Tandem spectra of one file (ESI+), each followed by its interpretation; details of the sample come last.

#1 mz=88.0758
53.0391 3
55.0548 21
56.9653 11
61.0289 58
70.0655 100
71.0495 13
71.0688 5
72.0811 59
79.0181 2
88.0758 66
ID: C4H10NO+; most likely C4H9NO as [M+H]+. No structure assigned. Eluted at 4 s.

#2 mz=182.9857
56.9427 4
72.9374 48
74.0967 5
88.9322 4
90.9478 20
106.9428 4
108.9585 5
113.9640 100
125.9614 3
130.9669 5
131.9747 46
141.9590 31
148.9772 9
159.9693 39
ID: Likely inorganic or metal-containing ion. Eluted at 4 s.

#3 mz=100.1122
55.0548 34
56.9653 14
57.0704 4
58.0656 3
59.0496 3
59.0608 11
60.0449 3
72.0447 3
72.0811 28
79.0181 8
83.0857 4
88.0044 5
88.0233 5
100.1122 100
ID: C6H14N+; most likely C6H13N as [M+H]+. No structure assigned. Eluted at 5 s.
Fragment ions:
55.0548 C4H7+ (C2H7N lost)
57.0704 C4H9+ (C2H5N lost)
58.0656 C3H8N+ (C3H6 lost)
72.0811 C4H10N+ (C2H4 lost)
83.0857 C6H11+ (NH3 lost)
100.1122 C6H14N+ precursor

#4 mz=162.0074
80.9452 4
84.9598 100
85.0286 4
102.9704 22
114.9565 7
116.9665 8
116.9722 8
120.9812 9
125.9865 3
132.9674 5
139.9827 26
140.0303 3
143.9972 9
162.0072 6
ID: Likely inorganic or metal-containing ion. Eluted at 5 s.

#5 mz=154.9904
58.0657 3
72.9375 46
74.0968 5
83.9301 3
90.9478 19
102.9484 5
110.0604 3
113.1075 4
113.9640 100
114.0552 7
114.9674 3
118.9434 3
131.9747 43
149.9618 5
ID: Likely inorganic or metal-containing ion. Eluted at 6 s.

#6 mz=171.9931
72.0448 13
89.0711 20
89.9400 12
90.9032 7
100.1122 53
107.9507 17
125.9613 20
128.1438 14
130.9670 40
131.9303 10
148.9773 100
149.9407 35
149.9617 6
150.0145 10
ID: Likely inorganic or metal-containing ion. Eluted at 6 s.

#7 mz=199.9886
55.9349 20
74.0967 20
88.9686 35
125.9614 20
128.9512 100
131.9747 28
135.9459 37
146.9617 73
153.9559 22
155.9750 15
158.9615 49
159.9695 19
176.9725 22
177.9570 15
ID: Likely inorganic or metal-containing ion. Eluted at 6 s.

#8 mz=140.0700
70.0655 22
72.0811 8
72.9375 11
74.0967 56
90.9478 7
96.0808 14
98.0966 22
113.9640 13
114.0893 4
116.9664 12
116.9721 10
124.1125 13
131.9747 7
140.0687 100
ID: Mass differences fit CO2 to 96.0808. Small ions: 96.0808 C6H10N+, 74.0967 C4H12N+, 72.0811 C4H10N+, 70.0655 C4H8N+. Eluted at 6 s.

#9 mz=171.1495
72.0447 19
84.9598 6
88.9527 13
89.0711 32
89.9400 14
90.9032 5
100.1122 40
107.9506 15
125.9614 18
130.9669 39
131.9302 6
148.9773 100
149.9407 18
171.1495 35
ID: C9H19N2O+; most likely C9H18N2O as [M+H]+. No structure assigned. Some main peaks are unassigned, so the spectrum may be mixed. Eluted at 7 s.

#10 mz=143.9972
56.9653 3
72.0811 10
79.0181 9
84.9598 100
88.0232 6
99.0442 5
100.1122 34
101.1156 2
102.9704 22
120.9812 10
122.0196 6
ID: Likely inorganic or metal-containing ion. A better scan would help confirm this. Eluted at 8 s.

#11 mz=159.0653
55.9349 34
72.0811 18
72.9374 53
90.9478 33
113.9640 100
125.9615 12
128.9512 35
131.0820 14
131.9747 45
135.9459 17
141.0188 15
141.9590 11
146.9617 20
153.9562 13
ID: Composition C7H11O4+; not identified further. May be an in-source fragment. Some main peaks are unassigned, so the spectrum may be mixed. Eluted at 8 s.

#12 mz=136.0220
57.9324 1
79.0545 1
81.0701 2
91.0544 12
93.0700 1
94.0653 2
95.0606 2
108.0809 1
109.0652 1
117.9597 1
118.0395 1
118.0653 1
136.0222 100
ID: Ion formula probably C7H6NS+. The call may need more than this one scan. Eluted at 8 s.

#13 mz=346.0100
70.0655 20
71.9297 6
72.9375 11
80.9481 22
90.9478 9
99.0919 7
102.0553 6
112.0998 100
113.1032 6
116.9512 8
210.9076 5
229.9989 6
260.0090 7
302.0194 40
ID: Mass differences fit CO2 to 302.0194. Small ions: 102.0553 C4H8NO2+, 99.0919 C5H11N2+, 70.0655 C4H8N+. Eluted at 8 s.

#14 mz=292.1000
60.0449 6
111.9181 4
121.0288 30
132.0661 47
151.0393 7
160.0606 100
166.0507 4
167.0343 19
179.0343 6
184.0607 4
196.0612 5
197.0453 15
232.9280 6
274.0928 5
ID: Candidate ion formulas, none certain: C9H19NNaO8+, score 0.26. Small ions: 132.0661 C5H10NO3+, 60.0449 C2H6NO+. Eluted at 9 s.

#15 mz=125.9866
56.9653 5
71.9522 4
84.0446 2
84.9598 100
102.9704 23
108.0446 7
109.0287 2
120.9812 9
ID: Reads as calcium adduct ion (CaC3H4NO2+). Eluted at 10 s.

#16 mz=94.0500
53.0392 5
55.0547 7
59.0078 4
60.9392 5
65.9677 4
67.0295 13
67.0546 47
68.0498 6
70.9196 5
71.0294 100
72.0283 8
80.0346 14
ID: No confident match or formula. Eluted at 10 s.

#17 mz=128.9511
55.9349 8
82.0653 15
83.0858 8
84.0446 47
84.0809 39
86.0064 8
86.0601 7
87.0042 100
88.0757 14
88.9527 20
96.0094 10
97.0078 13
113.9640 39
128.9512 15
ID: Reads as iron adduct ion (FeC2H3NO2+). A better scan would help confirm this. Eluted at 11 s.

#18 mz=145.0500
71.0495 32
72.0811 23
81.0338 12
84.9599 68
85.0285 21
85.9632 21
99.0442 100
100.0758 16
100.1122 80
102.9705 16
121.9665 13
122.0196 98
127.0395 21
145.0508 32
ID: Ion formula probably C6H9O4+. A better scan would help confirm this. Some main peaks are unassigned, so the spectrum may be mixed. Eluted at 12 s.

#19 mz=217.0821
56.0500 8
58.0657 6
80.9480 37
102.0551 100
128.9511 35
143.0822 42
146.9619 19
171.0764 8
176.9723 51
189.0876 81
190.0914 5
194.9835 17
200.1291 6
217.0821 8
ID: C8H13N2O5+; most likely C8H12N2O5 as [M+H]+. No structure assigned. Likely class: Carboxylic acids and derivatives. Eluted at 12 s.
Structure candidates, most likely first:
2-[4-(carboxymethyl)-3-oxopiperazin-1-yl]acetic acid, O=C(O)CN1CCN(CC(=O)O)C(=O)C1 as [M+H]+: 0.19
Ethylenediaminetriacetic acid, O=C(O)CNCCN(CC(=O)O)CC(=O)O as [M+H-H2O]+: 0.07
not listed: 0.74
Fragment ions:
56.0500 C3H6N+
58.0657 C3H8N+
102.0551 C4H8NO2+
143.0822 C6H11N2O2+ (C2H2O3 lost)
171.0764 C7H11N2O3+ (CH2O2 lost)
189.0876 C7H13N2O4+ (CO lost)
217.0821 C8H13N2O5+ precursor

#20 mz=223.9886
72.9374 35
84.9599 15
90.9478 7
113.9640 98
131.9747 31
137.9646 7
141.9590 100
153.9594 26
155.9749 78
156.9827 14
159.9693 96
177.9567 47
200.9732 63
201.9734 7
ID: Likely inorganic or metal-containing ion. Eluted at 12 s.

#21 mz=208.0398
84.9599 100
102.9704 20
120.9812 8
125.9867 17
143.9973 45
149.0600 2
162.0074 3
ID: Reads as calcium adduct ion (CaC7H10N3O2+). Eluted at 13 s.

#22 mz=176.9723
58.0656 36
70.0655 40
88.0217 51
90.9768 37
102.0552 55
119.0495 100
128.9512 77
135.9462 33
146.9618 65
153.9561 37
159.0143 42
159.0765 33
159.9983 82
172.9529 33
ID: Likely inorganic or metal-containing ion. A better scan would help confirm this. Eluted at 14 s.

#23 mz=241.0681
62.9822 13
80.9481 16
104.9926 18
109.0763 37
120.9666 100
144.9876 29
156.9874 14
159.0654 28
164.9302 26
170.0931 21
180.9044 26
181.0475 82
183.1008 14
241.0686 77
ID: Ion formula probably C9H14NaO6+. Some main peaks are unassigned, so the spectrum may be mixed. Eluted at 15 s.

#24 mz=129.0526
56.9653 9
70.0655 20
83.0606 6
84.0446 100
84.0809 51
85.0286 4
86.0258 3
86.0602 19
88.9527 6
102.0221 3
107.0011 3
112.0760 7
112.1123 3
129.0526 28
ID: Small ions: 84.0446 C4H6NO+, 83.0606 C4H7N2+. Eluted at 18 s.

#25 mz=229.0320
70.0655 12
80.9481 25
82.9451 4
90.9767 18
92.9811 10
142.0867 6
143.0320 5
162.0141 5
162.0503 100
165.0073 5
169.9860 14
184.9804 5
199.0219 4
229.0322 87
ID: Unassigned. Eluted at 19 s.

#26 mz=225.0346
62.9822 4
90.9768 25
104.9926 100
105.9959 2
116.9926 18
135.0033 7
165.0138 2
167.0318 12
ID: Candidate ion formulas, none certain: C7H14O4PS+, score 0.32. Eluted at 19 s.

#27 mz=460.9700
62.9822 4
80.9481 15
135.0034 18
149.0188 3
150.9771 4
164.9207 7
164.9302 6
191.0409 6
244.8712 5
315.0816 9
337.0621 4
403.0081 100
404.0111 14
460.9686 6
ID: Likely inorganic or metal-containing ion. Eluted at 20 s.

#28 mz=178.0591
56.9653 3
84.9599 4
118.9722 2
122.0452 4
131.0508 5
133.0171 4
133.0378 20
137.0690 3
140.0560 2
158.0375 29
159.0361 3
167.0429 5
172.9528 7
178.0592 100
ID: Composition C6H9N3NaO2+; not identified further. Eluted at 21 s.

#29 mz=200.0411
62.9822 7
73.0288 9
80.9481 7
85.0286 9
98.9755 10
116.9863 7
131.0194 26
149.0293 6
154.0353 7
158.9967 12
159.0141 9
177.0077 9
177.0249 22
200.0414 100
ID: Mass differences fit CH2O2 to 154.0353. Eluted at 21 s.

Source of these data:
Sample origin: Mus musculus
Mass spectrometer: Q Exactive
Time: 10 weeks
Material: blood plasma
Dataset: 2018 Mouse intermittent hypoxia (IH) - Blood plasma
